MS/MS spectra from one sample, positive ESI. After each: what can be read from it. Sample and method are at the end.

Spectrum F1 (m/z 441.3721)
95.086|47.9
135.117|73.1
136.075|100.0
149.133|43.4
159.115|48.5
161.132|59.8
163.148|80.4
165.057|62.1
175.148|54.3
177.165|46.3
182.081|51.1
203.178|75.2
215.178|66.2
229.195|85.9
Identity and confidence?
Ion formula C30H49O2+; adduct and structure open. Likely class: Prenol lipids. A better scan would help confirm this. RT 7.3 min.
Fragment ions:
- m/z 229.195 C17H25+
- m/z 177.165 C13H21+
- m/z 175.148 C13H19+
- m/z 163.148 C12H19+
- m/z 161.132 C12H17+
- m/z 149.133 C11H17+
- m/z 135.117 C10H15+
- m/z 95.086 C7H11+

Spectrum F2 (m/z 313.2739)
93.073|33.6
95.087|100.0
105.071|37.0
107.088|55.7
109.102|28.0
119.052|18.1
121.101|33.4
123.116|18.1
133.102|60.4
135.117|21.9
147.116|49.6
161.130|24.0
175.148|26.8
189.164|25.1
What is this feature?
Best ion formula, uncertain: C19H37O3+. RT 7.5 min.

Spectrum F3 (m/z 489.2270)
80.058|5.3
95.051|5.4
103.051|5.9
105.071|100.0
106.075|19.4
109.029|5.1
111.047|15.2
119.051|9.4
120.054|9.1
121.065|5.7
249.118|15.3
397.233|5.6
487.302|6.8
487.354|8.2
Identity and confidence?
Best ion formula, uncertain: C30H33O6+. Another ion of the same compound would help confirm this. RT 7.6 min.

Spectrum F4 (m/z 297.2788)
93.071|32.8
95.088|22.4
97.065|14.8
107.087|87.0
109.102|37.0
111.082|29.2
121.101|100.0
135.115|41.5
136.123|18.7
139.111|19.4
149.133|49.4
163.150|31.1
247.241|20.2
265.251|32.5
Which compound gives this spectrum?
Ion formula C19H37O2+; adduct and structure open. A better scan would help confirm this. RT 8.0 min.

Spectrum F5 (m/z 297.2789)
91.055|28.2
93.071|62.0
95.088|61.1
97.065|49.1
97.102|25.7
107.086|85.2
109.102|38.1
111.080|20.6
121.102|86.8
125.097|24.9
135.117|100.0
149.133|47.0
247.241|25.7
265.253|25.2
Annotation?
C19H37O2+; most likely C19H36O2 as [M+H]+. No structure assigned. Likely class: Fatty Acyls. RT 8.0 min.
Fragment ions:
- m/z 265.253 C18H33O+ (loss of CH4O)
- m/z 247.241 C18H31+ (loss of CH6O2)
- m/z 149.133 C11H17+
- m/z 135.117 C10H15+
- m/z 125.097 C8H13O+
- m/z 121.102 C9H13+
- m/z 111.080 C7H11O+
- m/z 109.102 C8H13+
- m/z 107.086 C8H11+
- m/z 97.102 C7H13+
- m/z 97.065 C6H9O+
- m/z 93.071 C7H9+

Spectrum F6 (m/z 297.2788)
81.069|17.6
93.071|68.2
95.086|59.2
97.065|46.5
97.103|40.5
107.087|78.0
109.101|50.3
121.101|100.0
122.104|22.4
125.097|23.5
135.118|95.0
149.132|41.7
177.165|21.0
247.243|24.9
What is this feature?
C19H37O2+; most likely C19H36O2 as [M+H]+. No structure assigned. Likely class: Fatty Acyls. RT 8.0 min.
Fragment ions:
- m/z 247.243 C18H31+ (loss of CH6O2)
- m/z 149.132 C11H17+
- m/z 135.118 C10H15+
- m/z 125.097 C8H13O+
- m/z 121.101 C9H13+
- m/z 109.101 C8H13+
- m/z 97.065 C6H9O+
- m/z 95.086 C7H11+
- m/z 81.069 C6H9+

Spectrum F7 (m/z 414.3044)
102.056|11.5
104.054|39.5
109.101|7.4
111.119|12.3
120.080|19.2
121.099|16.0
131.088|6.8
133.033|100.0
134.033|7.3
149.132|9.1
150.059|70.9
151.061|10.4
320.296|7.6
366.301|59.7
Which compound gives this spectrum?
Likely the lipid FA 18:1 amide of methionine (C23H43NO3S, [M+H]+). A better scan would help confirm this. RT 8.0 min.
Fragment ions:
- m/z 366.301 C22H40NO3+ (loss of CH4S)
- m/z 320.296 C21H38NO+ (loss of C2H6O2S)
- m/z 150.059 C5H12NO2S+
- m/z 149.132 C11H17+
- m/z 133.033 C5H9O2S+
- m/z 120.080 C8H10N+
- m/z 109.101 C8H13+
- m/z 104.054 C4H10NS+
- m/z 102.056 C4H8NO2+

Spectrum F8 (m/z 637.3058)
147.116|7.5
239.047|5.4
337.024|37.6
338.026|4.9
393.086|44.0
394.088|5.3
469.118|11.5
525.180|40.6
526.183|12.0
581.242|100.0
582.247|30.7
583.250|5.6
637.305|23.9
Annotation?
Best ion formula, uncertain: C33H51O8P2+. RT 8.1 min.
Chance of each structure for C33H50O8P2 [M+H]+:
- CC(C)(C)c1ccc(OP2(=O)OCC3(CO2)COP(=O)(Oc2ccc(C(C)(C)C)cc2C(C)(C)C)OC3)c(C(C)(C)C)c1 47%
- none of these 53%
Fragment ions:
- m/z 637.305 C33H51O8P2+ (precursor)
- m/z 581.242 C29H43O8P2+ (loss of C4H8)
- m/z 525.180 C25H35O8P2+
- m/z 469.118 C21H27O8P2+
- m/z 393.086 C15H23O8P2+
- m/z 337.024 C11H15O8P2+
- m/z 239.047 C11H12O4P+
- m/z 147.116 C11H15+

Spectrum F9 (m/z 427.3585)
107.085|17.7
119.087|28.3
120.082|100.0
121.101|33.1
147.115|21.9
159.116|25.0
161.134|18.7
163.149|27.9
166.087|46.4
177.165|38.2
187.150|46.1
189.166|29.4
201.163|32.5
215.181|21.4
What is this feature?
Fragments with one fitting formula: 121.101 C9H13+, 107.085 C8H11+. No confident formula. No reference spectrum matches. RT 8.4 min.

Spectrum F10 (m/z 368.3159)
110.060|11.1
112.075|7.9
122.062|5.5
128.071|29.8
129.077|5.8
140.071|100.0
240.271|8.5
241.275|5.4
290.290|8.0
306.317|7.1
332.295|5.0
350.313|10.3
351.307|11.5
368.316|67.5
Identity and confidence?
Best ion formula, uncertain: C22H42NO3+. A better scan would help confirm this. RT 8.4 min.
Fragment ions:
- m/z 368.316 C22H42NO3+ (precursor)
- m/z 332.295 C22H38NO+ (loss of 2 H2O)
- m/z 306.317 C21H40N+ (loss of CH2O3)
- m/z 140.071 C7H10NO2+
- m/z 128.071 C6H10NO2+
- m/z 112.075 C6H10NO+
- m/z 110.060 C6H8NO+

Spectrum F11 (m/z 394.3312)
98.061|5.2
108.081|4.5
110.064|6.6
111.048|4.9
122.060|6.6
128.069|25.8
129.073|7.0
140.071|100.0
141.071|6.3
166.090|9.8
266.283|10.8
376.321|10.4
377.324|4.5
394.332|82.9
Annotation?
Ion formula C24H44NO3+; adduct and structure open. A better scan would help confirm this. RT 8.5 min.
Fragment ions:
- m/z 394.332 C24H44NO3+ (precursor)
- m/z 376.321 C24H42NO2+ (loss of H2O)
- m/z 141.071 C11H9+
- m/z 140.071 C7H10NO2+
- m/z 122.060 C7H8NO+
- m/z 108.081 C7H10N+
- m/z 98.061 C5H8NO+

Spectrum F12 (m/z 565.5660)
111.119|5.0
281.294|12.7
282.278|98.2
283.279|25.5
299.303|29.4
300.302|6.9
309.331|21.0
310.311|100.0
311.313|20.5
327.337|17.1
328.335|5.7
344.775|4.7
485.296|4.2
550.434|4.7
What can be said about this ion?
Ion formula C36H73N2O2+; adduct and structure open. A better scan would help confirm this. RT 8.8 min.

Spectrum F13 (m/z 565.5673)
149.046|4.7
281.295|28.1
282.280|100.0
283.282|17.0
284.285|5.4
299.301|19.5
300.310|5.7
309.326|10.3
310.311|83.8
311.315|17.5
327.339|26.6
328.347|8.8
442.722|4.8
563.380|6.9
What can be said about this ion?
[M+H]+ of C36H72N2O2; probably N-[2-(hexadecanoylamino)ethyl]octadecanamide, CCCCCCCCCCCCCCCCCC(=O)NCCNC(=O)CCCCCCCCCCCCCCC or a near isomer. Likely class: Fatty Acyls. A better scan would help confirm this. RT 8.8 min.
Chance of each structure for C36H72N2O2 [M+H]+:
- N-[2-(hexadecanoylamino)ethyl]octadecanamide, CCCCCCCCCCCCCCCCCC(=O)NCCNC(=O)CCCCCCCCCCCCCCC 73%
- none of these 27%
Fragment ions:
- m/z 327.339 C20H43N2O+
- m/z 310.311 C20H40NO+
- m/z 309.326 C20H41N2+
- m/z 282.280 C18H36NO+
- m/z 281.295 C18H37N2+

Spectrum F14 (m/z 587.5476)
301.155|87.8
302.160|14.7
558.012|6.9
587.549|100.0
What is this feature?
Best ion formula, uncertain: C36H72N2NaO2+. Another ion of the same compound would help confirm this. RT 8.9 min.

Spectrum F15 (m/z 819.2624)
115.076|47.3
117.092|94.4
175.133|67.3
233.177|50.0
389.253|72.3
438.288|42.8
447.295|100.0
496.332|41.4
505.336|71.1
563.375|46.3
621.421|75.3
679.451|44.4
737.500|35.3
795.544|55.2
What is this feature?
Fragments with one fitting formula: 117.092 C6H13O2+, 115.076 C6H11O2+. No confident formula. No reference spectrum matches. RT 9.2 min.

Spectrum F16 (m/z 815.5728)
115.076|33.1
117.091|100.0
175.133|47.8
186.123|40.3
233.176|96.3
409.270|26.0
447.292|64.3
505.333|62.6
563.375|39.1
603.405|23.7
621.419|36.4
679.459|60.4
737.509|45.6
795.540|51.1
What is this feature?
Fragments with one fitting formula: 117.091 C6H13O2+, 115.076 C6H11O2+. No confident formula. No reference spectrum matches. RT 9.3 min.

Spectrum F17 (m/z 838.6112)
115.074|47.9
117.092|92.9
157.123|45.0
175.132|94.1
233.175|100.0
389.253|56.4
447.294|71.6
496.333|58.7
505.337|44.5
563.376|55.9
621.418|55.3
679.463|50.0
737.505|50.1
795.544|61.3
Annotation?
Fragments with one fitting formula: 157.123 C9H17O2+, 117.092 C6H13O2+. No confident formula. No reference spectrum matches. RT 9.6 min.

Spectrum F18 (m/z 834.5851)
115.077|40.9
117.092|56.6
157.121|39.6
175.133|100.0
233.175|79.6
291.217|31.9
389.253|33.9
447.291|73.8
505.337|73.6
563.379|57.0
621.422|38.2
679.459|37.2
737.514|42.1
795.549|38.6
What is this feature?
Fragments with one fitting formula: 117.092 C6H13O2+. No confident formula. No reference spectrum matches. RT 9.6 min.

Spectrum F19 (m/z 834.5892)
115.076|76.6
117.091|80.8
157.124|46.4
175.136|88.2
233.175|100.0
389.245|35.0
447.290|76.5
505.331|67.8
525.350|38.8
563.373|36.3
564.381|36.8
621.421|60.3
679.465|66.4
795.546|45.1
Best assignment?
Fragments with one fitting formula: 117.091 C6H13O2+, 115.076 C6H11O2+. No confident formula. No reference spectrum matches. RT 9.6 min.

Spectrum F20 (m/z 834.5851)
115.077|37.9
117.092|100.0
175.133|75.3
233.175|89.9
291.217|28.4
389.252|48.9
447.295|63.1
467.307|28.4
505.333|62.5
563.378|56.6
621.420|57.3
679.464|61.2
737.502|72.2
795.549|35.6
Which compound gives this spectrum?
Fragments with one fitting formula: 117.092 C6H13O2+. No confident formula. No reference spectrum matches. RT 9.7 min.

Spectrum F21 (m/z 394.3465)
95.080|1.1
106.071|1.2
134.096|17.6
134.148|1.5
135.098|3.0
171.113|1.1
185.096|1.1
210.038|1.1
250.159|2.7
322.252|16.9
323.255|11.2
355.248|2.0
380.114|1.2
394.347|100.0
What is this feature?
[M+H]+ of C28H43N; probably DODPA, CC(C)(C)CC(C)(C)c1ccc(Nc2ccc(C(C)(C)CC(C)(C)C)cc2)cc1 or a near isomer. Likely class: Benzene and substituted derivatives. A better scan would help confirm this. RT 9.7 min.
Chance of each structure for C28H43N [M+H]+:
- DODPA, CC(C)(C)CC(C)(C)c1ccc(Nc2ccc(C(C)(C)CC(C)(C)C)cc2)cc1 43%
- CCCCCC(C)(C)c1ccc(Nc2ccc(C(C)(C)CCCCC)cc2)cc1 9%
- CCCC(C)C(C)(C)c1ccc(Nc2ccc(C(C)(C)C(C)CCC)cc2)cc1 3%
- none of these 45%
Fragment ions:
- m/z 394.347 C28H44N+ (precursor)
- m/z 322.252 C23H32N+ (loss of C5H12)
- m/z 134.096 C9H12N+

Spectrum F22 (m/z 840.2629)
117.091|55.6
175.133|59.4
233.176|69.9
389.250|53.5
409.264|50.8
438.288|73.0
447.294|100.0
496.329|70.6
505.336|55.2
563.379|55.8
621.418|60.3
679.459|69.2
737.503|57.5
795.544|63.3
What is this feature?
Fragments with one fitting formula: 117.091 C6H13O2+. No confident formula. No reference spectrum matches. RT 9.8 min.

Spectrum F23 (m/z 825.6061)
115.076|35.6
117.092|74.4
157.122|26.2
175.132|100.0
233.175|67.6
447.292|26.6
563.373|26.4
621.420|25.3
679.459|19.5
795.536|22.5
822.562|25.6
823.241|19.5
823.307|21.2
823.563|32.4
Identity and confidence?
Fragments with one fitting formula: 117.092 C6H13O2+, 115.076 C6H11O2+. No confident formula. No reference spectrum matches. RT 9.8 min.

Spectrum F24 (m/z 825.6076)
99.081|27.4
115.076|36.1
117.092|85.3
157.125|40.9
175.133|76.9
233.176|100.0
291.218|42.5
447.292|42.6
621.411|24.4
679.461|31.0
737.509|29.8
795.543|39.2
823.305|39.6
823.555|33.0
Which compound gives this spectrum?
Best ion formula, uncertain: C46H86N2O8P+. Another ion of the same compound would help confirm this. RT 9.8 min.
Fragment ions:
- m/z 737.509 C42H74O8P+ (loss of C4H12N2)
- m/z 679.461 C38H66NO7P+•
- m/z 291.218 C15H31O5+
- m/z 233.176 C12H25O4+
- m/z 175.133 C9H19O3+
- m/z 117.092 C6H13O2+
- m/z 115.076 C6H11O2+
- m/z 99.081 C6H11O+

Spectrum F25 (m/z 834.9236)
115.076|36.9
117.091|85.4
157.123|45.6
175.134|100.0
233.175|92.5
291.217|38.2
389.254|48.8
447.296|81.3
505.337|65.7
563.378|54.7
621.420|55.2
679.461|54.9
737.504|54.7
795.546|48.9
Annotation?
Fragments with one fitting formula: 157.123 C9H17O2+, 117.091 C6H13O2+. No confident formula. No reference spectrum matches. RT 9.9 min.

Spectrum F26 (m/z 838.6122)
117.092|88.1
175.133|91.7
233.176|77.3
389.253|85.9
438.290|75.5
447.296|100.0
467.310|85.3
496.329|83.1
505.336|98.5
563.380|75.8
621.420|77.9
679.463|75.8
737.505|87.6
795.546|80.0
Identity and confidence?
Fragments with one fitting formula: 117.092 C6H13O2+. No confident formula. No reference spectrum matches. RT 9.9 min.

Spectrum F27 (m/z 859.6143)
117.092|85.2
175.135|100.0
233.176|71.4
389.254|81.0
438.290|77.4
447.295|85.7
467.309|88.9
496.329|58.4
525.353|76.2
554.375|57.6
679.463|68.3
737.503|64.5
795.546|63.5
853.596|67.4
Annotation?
No confident formula. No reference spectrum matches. RT 10.2 min.

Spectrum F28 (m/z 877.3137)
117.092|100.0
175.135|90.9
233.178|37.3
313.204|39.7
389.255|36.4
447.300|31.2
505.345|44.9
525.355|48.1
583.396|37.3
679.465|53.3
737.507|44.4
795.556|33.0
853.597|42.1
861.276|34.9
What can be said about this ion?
No confident formula. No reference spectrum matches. RT 10.6 min.

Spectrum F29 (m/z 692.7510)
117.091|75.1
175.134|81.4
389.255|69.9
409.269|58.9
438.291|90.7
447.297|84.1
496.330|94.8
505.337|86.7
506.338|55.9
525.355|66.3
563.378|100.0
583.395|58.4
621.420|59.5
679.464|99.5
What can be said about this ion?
Fragments with one fitting formula: 117.091 C6H13O2+. No confident formula. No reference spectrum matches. RT 11.9 min.

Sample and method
Sample origin: Mus musculus
MS platform: impact
This injection: health: healthy; extract: methanol-water (1:1); method: C18 RP-UHPLC, Bruker Maxis Impact, positive ESI; material: caecum tissue
Dataset: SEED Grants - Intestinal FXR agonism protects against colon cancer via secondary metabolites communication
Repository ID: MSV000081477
